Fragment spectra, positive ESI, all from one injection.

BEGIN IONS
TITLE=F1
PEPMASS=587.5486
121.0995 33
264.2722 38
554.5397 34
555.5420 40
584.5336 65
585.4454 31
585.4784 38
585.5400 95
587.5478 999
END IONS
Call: Tentative composition C36H72N2NaO2+. This ion alone may not settle the call. Retention time: 13.2 min.

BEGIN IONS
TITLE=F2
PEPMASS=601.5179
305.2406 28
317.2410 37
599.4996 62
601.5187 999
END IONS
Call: Tentative composition C37H70NaO4+. This scan alone may not settle the call. Retention time: 13.4 min.

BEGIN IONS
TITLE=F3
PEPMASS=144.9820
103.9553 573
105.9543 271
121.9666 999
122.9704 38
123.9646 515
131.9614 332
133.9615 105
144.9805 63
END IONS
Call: Reads as inorganic or metal-containing ion. Confidence 0.80. Retention time: 13.5 min.

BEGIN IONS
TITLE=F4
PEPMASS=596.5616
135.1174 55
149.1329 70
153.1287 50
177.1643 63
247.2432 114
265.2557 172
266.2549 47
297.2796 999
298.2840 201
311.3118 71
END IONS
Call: Tentative composition C37H74NO4+. Retention time: 13.5 min.
Annotated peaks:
297.2796 = C19H37O2+
177.1643 = C13H21+
149.1329 = C11H17+
135.1174 = C10H15+

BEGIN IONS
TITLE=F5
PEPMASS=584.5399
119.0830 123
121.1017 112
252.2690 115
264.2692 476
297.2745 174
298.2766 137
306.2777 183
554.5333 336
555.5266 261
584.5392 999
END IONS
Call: Likely the lipid Cer 39:4;O2 (C39H71NO3, [M+H-H2O]+). Retention time: 13.5 min.

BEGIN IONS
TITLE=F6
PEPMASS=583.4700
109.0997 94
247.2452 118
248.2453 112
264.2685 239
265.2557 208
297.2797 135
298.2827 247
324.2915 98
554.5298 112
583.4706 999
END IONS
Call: Tentative composition C36H64NaO4+. This scan alone may not settle the call. Retention time: 13.6 min.

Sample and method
Source: Homo sapiens
Mass spectrometer: maXis
Study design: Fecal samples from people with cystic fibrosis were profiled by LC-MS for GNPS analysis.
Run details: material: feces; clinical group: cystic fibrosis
Data set: CF Fecal study
